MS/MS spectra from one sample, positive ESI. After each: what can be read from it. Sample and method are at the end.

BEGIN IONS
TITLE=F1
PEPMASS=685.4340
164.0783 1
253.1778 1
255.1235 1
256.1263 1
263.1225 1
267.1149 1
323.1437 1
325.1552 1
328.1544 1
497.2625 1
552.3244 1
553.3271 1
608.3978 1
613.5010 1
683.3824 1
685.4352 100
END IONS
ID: Best ion formula, uncertain: C42H63NaO4P+. This ion alone may not settle the call. Retention time: 13.1 min.

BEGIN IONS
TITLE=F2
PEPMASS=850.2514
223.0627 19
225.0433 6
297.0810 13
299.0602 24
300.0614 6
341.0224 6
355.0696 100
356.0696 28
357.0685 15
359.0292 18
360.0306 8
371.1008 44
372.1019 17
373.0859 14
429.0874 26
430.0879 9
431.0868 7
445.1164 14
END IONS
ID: Reads as siloxane background ion. (p = 0.95). Retention time: 11.5 min.

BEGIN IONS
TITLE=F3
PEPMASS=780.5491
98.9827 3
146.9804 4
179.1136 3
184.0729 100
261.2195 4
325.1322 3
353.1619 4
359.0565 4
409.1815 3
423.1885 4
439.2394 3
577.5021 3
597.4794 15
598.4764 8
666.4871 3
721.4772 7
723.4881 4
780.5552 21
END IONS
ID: Likely the lipid PC 36:5 (C44H78NO8P, [M+H]+). (p = 0.75). Retention time: 13.0 min.
Annotated peaks: m/z 780.5552 precursor | m/z 721.4772 C41H70O8P+ (loss of C3H9N) | m/z 184.0729 C5H15NO4P+

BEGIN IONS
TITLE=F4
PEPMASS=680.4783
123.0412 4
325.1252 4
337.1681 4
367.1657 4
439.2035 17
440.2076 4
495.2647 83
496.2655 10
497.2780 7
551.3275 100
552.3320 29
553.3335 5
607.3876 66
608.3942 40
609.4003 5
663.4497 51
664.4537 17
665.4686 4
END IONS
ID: [M+NH4]+ of C42H63O4P; best candidate, uncertain: Tris(2,4-di-tert-butylphenyl)phosphate, CC(C)(C)c1ccc(OP(=O)(Oc2ccc(C(C)(C)C)cc2C(C)(C)C)Oc2ccc(C(C)(C)C)cc2C(C)(C)C)c(C(C)(C)C)c1. Class: Organic phosphoric acids and derivatives. (p = 0.62). Retention time: 13.1 min.
Structure candidates for C42H63O4P [M+NH4]+, most likely first: Tris(2,4-di-tert-butylphenyl)phosphate, CC(C)(C)c1ccc(OP(=O)(Oc2ccc(C(C)(C)C)cc2C(C)(C)C)Oc2ccc(C(C)(C)C)cc2C(C)(C)C)c(C(C)(C)C)c1: 0.62 | none of these: 0.38
Annotated peaks: m/z 663.4497 C42H64O4P+ (loss of NH3) | m/z 607.3876 C38H56O4P+ (loss of C4H11N) | m/z 551.3275 C34H48O4P+ | m/z 495.2647 C30H40O4P+ | m/z 439.2035 C26H32O4P+

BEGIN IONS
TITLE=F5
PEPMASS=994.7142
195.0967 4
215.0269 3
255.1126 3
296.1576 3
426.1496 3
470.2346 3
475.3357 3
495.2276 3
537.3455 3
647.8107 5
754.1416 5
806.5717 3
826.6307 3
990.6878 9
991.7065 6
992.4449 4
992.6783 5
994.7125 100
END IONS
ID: The ion is C54H101NNaO13+. This ion alone may not settle the call. Retention time: 12.3 min.

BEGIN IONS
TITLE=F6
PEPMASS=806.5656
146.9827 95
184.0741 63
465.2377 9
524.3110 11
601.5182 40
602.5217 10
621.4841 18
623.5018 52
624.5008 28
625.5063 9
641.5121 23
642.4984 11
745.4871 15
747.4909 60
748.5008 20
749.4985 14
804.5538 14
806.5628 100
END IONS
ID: Best ion formula, uncertain: C46H81NO8P+. Retention time: 11.6 min.

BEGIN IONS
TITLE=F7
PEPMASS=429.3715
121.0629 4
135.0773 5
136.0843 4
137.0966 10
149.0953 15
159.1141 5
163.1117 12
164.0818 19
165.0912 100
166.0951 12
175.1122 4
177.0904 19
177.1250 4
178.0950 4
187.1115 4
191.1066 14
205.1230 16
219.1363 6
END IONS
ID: Ion C29H49O2+, likely [M+H]+ of C29H48O2; structure open. Class: Prenol lipids. (p = 0.73). Retention time: 11.8 min.
Structure candidates for C29H48O2 [M+H]+, most likely first: C=C(C)CCCC(C)CCCC(C)CCCC1(C)CCc2c(C)c(O)c(C)c(C)c2O1: 0.30 | C=C(C)C(CCC(C)CCCC(C)C)CCC1(C)CCc2c(C)c(O)c(C)c(C)c2O1: 0.03 | none of these: 0.67
Annotated peaks: m/z 219.1363 C14H19O2+ | m/z 191.1066 C12H15O2+ | m/z 177.0904 C11H13O2+ | m/z 175.1122 C12H15O+ | m/z 165.0912 C10H13O2+ | m/z 164.0818 C10H12O2+• | m/z 163.1117 C11H15O+ | m/z 149.0953 C10H13O+ | m/z 137.0966 C9H13O+

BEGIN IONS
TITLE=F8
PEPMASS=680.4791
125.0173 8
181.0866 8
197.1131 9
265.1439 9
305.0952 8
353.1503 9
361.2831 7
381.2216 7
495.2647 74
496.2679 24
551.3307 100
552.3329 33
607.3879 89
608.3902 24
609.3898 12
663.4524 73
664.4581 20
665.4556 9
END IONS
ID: Best ion formula, uncertain: C42H67NO4P+. Class: Organic phosphoric acids and derivatives. (p = 0.86). Retention time: 12.0 min.
Annotated peaks: m/z 663.4524 C42H64O4P+ (loss of NH3) | m/z 607.3879 C38H56O4P+ (loss of C4H11N) | m/z 495.2647 C30H40O4P+

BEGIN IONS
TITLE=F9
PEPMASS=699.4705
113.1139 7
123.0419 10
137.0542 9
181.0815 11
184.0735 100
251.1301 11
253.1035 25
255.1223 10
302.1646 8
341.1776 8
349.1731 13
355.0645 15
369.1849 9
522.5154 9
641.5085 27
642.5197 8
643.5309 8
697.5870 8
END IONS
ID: Best ion formula, uncertain: C37H68N2O8P+. Retention time: 11.6 min.
Annotated peaks: m/z 369.1849 C26H25O2+ | m/z 349.1731 C11H30N2O8P+ | m/z 255.1223 C13H19O5+ | m/z 184.0735 C5H15NO4P+ | m/z 181.0815 C5H13N2O5+

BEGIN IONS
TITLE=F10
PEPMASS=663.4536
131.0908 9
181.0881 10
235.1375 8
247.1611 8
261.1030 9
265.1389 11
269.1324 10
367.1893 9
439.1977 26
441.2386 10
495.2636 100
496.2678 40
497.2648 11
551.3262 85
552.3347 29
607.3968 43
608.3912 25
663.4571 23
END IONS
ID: [M+H]+ of C42H63O4P; best candidate, uncertain: Tris(2,4-di-tert-butylphenyl)phosphate, CC(C)(C)c1ccc(OP(=O)(Oc2ccc(C(C)(C)C)cc2C(C)(C)C)Oc2ccc(C(C)(C)C)cc2C(C)(C)C)c(C(C)(C)C)c1. Class: Organic phosphoric acids and derivatives. (p = 0.58). Retention time: 13.1 min.
Structure candidates for C42H63O4P [M+H]+, most likely first: Tris(2,4-di-tert-butylphenyl)phosphate, CC(C)(C)c1ccc(OP(=O)(Oc2ccc(C(C)(C)C)cc2C(C)(C)C)Oc2ccc(C(C)(C)C)cc2C(C)(C)C)c(C(C)(C)C)c1: 0.58 | none of these: 0.42
Annotated peaks: m/z 663.4571 precursor | m/z 552.3347 C34H49O4P+• | m/z 551.3262 C34H48O4P+ | m/z 495.2636 C30H40O4P+ | m/z 269.1324 C21H17+

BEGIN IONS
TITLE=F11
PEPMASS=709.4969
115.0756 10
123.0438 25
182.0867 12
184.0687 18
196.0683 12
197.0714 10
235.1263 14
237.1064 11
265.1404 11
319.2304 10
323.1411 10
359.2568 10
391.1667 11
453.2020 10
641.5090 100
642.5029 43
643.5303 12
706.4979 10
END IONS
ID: Fragments with one fitting formula: 123.0438 C7H7O2+, 115.0756 C6H11O2+. No formula scored well. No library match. Retention time: 11.6 min.

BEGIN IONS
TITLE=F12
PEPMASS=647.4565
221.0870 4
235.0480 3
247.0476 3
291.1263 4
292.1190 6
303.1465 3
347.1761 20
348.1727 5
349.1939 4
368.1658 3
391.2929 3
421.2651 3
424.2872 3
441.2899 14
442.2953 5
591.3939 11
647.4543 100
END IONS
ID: [M+H]+ of C42H63O3P; best candidate, uncertain: Irgafos 168, CC(C)(C)c1ccc(OP(Oc2ccc(C(C)(C)C)cc2C(C)(C)C)Oc2ccc(C(C)(C)C)cc2C(C)(C)C)c(C(C)(C)C)c1. Class: Benzene and substituted derivatives. (p = 0.52). Retention time: 11.8 min.
Structure candidates for C42H63O3P [M+H]+, most likely first: Irgafos 168, CC(C)(C)c1ccc(OP(Oc2ccc(C(C)(C)C)cc2C(C)(C)C)Oc2ccc(C(C)(C)C)cc2C(C)(C)C)c(C(C)(C)C)c1: 0.52 | none of these: 0.48
Annotated peaks: m/z 647.4543 precursor | m/z 591.3939 C38H56O3P+ (loss of C4H8) | m/z 349.1939 C27H25+ | m/z 347.1761 C20H28O3P+

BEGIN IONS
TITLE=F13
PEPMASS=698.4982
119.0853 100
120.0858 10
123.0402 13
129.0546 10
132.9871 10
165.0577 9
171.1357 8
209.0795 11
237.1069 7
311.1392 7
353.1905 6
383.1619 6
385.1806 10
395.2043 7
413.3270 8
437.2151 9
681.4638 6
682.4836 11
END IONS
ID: Best ion formula, uncertain: C42H68NO7+. A better scan would help confirm this. (p = 0.77). Retention time: 11.3 min.
Annotated peaks: m/z 395.2043 C21H31O7+ | m/z 383.1619 C26H23O3+ | m/z 209.0795 C11H13O4+ | m/z 129.0546 C6H9O3+ | m/z 119.0853 C9H11+

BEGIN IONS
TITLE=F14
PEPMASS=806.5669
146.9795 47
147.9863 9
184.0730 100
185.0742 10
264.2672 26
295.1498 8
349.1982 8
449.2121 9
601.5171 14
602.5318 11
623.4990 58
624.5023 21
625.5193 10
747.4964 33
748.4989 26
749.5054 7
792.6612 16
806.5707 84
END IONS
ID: Ion C46H81NO8P+, likely [M+H]+ of C46H80NO8P; structure open. Class: Glycerophospholipids. (p = 0.82). Retention time: 13.1 min.
Annotated peaks: m/z 806.5707 precursor | m/z 748.4989 C43H73O8P+• | m/z 747.4964 C43H72O8P+ (loss of C3H9N) | m/z 623.4990 C34H72O7P+ | m/z 601.5171 C39H69O4+ | m/z 264.2672 C18H34N+ | m/z 184.0730 C5H15NO4P+

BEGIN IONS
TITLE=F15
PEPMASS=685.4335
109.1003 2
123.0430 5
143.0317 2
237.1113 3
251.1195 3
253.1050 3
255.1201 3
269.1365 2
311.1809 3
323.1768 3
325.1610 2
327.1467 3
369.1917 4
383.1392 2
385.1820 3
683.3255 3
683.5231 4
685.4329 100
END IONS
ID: Best ion formula, uncertain: C42H63NaO4P+. This ion alone may not settle the call. Retention time: 12.0 min.

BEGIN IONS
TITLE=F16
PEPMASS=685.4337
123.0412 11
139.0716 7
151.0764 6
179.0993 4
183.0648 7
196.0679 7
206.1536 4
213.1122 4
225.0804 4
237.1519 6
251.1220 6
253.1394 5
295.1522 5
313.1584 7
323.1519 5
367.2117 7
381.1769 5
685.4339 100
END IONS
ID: The ion is C42H63NaO4P+. This ion alone may not settle the call. Retention time: 13.1 min.

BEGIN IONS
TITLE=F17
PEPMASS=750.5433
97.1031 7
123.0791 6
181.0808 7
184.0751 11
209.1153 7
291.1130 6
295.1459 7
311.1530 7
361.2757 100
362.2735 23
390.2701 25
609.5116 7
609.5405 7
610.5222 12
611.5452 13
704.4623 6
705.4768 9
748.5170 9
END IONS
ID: Best ion formula, uncertain: C43H77NO7P+. Class: Glycerophospholipids. (p = 0.83). Retention time: 11.2 min.
Annotated peaks: m/z 361.2757 C26H35N+• | m/z 295.1459 C16H24O3P+ | m/z 291.1130 C16H20O3P+ | m/z 184.0751 C12H10NO+ | m/z 123.0791 C8H11O+

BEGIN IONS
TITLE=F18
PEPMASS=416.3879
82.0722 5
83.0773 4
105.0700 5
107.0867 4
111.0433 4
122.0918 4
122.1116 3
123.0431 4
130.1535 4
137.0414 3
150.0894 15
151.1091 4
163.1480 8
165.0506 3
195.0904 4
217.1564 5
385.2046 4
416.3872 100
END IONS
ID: Best ion formula, uncertain: C28H50NO+. A better scan would help confirm this. Retention time: 11.9 min.

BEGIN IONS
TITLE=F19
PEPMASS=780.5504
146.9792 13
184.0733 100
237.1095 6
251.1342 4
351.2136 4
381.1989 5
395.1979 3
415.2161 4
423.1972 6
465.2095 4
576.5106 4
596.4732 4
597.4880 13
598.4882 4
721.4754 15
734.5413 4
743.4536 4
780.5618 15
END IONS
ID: Likely the lipid PC 36:5 (C44H78NO8P, [M+H]+). (p = 0.85). Retention time: 12.4 min.
Annotated peaks: m/z 184.0733 C5H15NO4P+

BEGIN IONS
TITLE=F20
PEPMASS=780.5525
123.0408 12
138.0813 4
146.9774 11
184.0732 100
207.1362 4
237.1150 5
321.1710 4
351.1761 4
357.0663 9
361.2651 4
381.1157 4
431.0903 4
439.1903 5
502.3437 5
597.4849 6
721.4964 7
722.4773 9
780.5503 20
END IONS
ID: Ion C44H79NO8P+, likely [M+H]+ of C44H78NO8P; structure open. Class: Glycerophospholipids. (p = 0.97). Retention time: 12.5 min.
Annotated peaks: m/z 780.5503 precursor | m/z 502.3437 C30H49NO3P+ | m/z 184.0732 C5H15NO4P+

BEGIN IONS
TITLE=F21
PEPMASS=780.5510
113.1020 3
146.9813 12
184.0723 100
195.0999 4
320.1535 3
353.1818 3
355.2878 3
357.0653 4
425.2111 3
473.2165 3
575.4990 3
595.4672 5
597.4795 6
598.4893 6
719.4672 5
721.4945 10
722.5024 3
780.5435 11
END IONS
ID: Likely the lipid PC 36:5 (C44H78NO8P, [M+H]+). (p = 0.87). Retention time: 12.4 min.
Annotated peaks: m/z 780.5435 precursor | m/z 595.4672 C32H68O7P+ | m/z 184.0723 C5H15NO4P+

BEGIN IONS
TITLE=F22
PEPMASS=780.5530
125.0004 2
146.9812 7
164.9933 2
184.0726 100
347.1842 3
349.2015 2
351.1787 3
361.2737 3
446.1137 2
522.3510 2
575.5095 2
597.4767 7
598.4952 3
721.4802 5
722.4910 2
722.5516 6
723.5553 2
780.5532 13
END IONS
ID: Ion C44H79NO8P+, likely [M+H]+ of C44H78NO8P; structure open. Class: Glycerophospholipids. (p = 0.85). Retention time: 11.0 min.
Annotated peaks: m/z 780.5532 precursor | m/z 721.4802 C41H70O8P+ (loss of C3H9N) | m/z 184.0726 C5H15NO4P+

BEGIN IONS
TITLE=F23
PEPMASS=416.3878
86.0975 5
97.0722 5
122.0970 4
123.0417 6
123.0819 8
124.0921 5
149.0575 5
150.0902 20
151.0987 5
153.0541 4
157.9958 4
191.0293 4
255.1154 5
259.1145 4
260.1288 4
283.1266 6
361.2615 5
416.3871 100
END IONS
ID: Best ion formula, uncertain: C28H50NO+. Retention time: 12.0 min.

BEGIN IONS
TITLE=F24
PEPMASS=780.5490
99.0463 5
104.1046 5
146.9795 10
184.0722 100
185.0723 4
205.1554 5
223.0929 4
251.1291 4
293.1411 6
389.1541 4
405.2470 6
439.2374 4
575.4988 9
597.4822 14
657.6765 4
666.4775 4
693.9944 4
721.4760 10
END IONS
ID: Ion C44H79NO8P+, likely [M+H]+ of C44H78NO8P; structure open. Class: Glycerophospholipids. (p = 0.75). Retention time: 12.8 min.
Annotated peaks: m/z 721.4760 C41H70O8P+ (loss of C3H9N) | m/z 597.4822 C32H70O7P+ | m/z 184.0722 C5H15NO4P+

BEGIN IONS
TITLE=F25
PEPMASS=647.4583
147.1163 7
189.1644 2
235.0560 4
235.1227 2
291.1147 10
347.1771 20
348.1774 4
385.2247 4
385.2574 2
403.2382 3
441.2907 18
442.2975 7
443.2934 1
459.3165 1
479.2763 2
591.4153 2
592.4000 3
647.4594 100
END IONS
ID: Fragments with one fitting formula: 147.1163 C11H15+. No formula scored well. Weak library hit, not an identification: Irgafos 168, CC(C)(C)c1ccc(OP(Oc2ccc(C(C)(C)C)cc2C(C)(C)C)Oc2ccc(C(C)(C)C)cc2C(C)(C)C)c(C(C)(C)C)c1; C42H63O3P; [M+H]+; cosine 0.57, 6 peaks. Retention time: 11.9 min.

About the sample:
Sample origin: Homo sapiens
Instrument: maXis
Method: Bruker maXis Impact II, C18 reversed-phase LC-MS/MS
Extract: ethyl acetate and methanol
Material: sputum
Clinical group: cystic fibrosis
Data set: Longitudinal CF Sputum Samples
Tags: Cystic Fibrosis
